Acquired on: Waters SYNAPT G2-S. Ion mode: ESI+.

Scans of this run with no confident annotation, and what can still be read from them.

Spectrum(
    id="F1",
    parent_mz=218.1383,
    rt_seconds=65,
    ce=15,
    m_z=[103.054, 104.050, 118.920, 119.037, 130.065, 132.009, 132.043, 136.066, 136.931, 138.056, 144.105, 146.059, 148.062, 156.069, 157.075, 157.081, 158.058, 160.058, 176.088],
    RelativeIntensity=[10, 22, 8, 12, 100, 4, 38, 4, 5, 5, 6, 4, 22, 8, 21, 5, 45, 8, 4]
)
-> No confident formula. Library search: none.

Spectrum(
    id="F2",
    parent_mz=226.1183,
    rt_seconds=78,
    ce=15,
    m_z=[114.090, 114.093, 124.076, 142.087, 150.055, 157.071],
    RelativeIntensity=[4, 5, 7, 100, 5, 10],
    assignment=["C6H12NO+", "", "C7H10NO+", "C7H12NO2+ (loss of C3H4N2O)", "C8H8NO2+ (loss of C2H8N2O)", ""]
)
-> Ion formula probably C10H16N3O3+.

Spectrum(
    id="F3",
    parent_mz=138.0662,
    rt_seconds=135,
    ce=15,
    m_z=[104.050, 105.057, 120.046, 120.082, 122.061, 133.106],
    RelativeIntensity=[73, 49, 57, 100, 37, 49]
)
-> Ion formula probably C6H8N3O+. Much of the strong signal is not assigned to this ion.
